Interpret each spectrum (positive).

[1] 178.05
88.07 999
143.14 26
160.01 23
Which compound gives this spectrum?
Tentative composition C6H12NO3S+. This scan alone may not settle the call. Elutes at 8.9 min. Collision energy 35.

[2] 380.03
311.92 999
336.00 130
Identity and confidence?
Reads as inorganic or metal-containing ion. This scan alone may not settle the call. Elutes at 8.9 min. Collision energy 35.

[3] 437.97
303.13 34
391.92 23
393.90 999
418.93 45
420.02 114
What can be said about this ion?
Reads as inorganic or metal-containing ion. Elutes at 8.9 min. Collision energy 35.

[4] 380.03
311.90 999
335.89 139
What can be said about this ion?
Reads as inorganic or metal-containing ion. This scan alone may not settle the call. Elutes at 8.9 min. Collision energy 35.

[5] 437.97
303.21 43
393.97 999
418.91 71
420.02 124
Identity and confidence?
Reads as inorganic or metal-containing ion. This scan alone may not settle the call. Elutes at 8.9 min. Collision energy 35.

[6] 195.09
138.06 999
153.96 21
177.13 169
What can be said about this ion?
Tentative composition C8H11N4O2+. Elutes at 8.9 min. Collision energy 35.

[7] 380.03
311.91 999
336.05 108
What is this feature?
Reads as inorganic or metal-containing ion. This scan alone may not settle the call. Elutes at 9.0 min. Collision energy 35.

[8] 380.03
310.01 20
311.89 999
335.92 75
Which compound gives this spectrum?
Reads as inorganic or metal-containing ion. This scan alone may not settle the call. Elutes at 9.0 min. Collision energy 35.

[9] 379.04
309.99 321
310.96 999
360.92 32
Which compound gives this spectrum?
Reads as inorganic or metal-containing ion. This scan alone may not settle the call. Elutes at 9.0 min. Collision energy 35.

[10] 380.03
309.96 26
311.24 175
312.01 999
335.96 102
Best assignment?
Reads as inorganic or metal-containing ion. This scan alone may not settle the call. Elutes at 9.0 min. Collision energy 35.

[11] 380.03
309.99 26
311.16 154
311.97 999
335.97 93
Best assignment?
Reads as inorganic or metal-containing ion. This scan alone may not settle the call. Elutes at 9.0 min. Collision energy 35.

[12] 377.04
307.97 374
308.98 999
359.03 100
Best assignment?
Reads as inorganic or metal-containing ion. Elutes at 9.0 min. Collision energy 35.

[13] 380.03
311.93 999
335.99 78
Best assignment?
Reads as inorganic or metal-containing ion. This scan alone may not settle the call. Elutes at 9.1 min. Collision energy 35.

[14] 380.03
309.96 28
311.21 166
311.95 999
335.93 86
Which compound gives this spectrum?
Reads as inorganic or metal-containing ion. This scan alone may not settle the call. Elutes at 9.1 min. Collision energy 35.

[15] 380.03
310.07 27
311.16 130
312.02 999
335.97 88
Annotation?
Reads as inorganic or metal-containing ion. This scan alone may not settle the call. Elutes at 9.1 min. Collision energy 35.

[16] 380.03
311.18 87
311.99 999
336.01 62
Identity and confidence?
Reads as inorganic or metal-containing ion. This scan alone may not settle the call. Elutes at 9.2 min. Collision energy 35.

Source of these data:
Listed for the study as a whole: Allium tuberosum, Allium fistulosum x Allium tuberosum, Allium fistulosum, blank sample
Instrument: LTQ-FT (Thermo Fisher Scientific)
Sample: cultivar: Nakamidori; tissue: leaf; organism: Allium fistulosum x Allium tuberosum
Data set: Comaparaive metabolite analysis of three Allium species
